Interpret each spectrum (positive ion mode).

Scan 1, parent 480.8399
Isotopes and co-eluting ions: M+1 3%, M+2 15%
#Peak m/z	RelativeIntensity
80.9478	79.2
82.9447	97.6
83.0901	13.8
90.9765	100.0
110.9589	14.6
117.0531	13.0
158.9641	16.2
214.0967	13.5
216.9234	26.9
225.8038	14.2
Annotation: Reads as inorganic or metal-containing ion. Retention 8.3 min. CE 50.

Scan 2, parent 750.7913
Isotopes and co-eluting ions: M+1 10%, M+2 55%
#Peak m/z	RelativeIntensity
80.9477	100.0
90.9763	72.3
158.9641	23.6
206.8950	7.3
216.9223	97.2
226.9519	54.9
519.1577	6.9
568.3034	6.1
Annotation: Likely salt cluster ion: C9H9O18Cl2Na12+. Retention 8.3 min. CE 50.

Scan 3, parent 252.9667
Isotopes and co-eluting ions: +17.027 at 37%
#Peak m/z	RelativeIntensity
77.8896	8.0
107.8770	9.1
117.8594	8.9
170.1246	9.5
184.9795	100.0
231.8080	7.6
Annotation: Reads as inorganic or metal-containing ion. Retention 8.3 min. CE 50.

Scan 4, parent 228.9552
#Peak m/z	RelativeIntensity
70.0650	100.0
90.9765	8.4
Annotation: Reads as inorganic or metal-containing ion. This scan alone may not settle the call. The spectrum may be mixed. Retention 8.3 min. CE 50.

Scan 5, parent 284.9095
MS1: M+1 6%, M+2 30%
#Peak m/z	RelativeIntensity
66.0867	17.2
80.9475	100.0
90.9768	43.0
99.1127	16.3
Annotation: Reads as inorganic or metal-containing ion. Retention 8.3 min. CE 50.

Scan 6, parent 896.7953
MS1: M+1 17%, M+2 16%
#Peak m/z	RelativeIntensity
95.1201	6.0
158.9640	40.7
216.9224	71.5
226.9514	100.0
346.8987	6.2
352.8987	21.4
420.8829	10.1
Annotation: Likely salt cluster ion: C12H12O24ClNa14+. Retention 8.3 min. CE 50.

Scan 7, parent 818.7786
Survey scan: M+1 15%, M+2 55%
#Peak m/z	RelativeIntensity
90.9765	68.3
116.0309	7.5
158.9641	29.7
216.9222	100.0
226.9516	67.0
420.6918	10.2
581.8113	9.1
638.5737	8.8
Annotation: Likely salt cluster ion: C10H10O20Cl2Na13+. Retention 8.3 min. CE 50.

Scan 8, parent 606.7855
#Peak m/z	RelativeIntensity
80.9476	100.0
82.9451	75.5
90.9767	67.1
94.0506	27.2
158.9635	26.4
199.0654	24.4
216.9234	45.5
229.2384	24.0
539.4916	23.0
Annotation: Reads as inorganic or metal-containing ion. Retention 8.3 min. CE 50.

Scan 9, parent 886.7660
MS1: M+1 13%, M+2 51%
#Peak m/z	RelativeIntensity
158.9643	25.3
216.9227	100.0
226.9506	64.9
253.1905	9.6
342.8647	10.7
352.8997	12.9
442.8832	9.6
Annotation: Likely salt cluster ion: C11H11O22Cl2Na14+. Retention 8.3 min. CE 50.

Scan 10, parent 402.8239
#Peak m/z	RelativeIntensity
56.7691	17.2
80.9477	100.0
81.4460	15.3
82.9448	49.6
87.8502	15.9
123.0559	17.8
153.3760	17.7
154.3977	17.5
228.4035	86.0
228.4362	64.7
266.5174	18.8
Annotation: Reads as inorganic or metal-containing ion. This scan alone may not settle the call. Retention 8.3 min. CE 50.

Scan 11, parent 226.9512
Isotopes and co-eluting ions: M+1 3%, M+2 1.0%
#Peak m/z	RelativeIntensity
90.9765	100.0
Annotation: Likely salt cluster ion: C3HO4F3Na3+. Retention 8.3 min. CE 50.

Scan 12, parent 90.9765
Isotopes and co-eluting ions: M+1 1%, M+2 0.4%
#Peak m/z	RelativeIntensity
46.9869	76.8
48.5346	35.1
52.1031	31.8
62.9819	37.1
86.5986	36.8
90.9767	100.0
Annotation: Reads as inorganic or metal-containing ion. This scan alone may not settle the call. Retention 8.3 min. CE 50.

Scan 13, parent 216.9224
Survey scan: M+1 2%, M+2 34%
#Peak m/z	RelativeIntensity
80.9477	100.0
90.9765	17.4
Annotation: Likely salt cluster ion: C2H2O4ClNa4+. This scan alone may not settle the call. Retention 8.3 min. CE 50.

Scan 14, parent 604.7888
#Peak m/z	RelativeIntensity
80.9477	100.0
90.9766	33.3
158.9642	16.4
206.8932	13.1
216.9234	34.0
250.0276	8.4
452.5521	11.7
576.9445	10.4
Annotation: Reads as inorganic or metal-containing ion. Retention 8.3 min. CE 50.

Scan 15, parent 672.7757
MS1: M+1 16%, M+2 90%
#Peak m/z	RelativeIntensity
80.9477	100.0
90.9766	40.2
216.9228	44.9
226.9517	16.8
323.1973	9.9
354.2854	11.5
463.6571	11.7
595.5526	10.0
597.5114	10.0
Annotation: Reads as inorganic or metal-containing ion. Retention 8.3 min. CE 50.

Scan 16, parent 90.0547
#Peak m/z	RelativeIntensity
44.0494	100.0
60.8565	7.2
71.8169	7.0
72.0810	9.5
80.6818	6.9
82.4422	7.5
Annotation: Neutral losses: CH2O2 to 44.0494. [M+H]+ of C3H7NO2; best candidate, uncertain: Alanine, CC(N)C(=O)O. Likely class: Carboxylic acids and derivatives. Retention 8.3 min. CE 50.
Candidates for C3H7NO2 [M+H]+, with the chance of each: Alanine, CC(N)C(=O)O 51%; Sarcosine, CNCC(=O)O 13%; not listed 36%

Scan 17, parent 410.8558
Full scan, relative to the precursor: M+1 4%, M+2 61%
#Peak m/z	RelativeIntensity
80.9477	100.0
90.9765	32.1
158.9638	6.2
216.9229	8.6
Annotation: Reads as inorganic or metal-containing ion. Retention 8.3 min. CE 50.

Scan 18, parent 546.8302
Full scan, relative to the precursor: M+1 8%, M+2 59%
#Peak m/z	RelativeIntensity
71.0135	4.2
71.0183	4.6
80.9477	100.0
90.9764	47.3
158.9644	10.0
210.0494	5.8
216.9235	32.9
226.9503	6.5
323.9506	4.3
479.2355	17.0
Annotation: Reads as inorganic or metal-containing ion. Retention 8.3 min. CE 50.

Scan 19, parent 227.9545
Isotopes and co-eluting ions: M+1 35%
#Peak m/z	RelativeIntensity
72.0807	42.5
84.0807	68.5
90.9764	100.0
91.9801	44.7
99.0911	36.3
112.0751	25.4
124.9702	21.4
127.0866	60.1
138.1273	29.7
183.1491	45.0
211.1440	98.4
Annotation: Reads as inorganic or metal-containing ion. This scan alone may not settle the call. Retention 8.4 min. CE 50.

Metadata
Organism: Escherichia coli
Acquired on: Thermo Orbitrap Exploris 240
Sample metadata: strain: clinical isolate; material: culture supernatant; dose: 4x MIC; time: 2 h
Title: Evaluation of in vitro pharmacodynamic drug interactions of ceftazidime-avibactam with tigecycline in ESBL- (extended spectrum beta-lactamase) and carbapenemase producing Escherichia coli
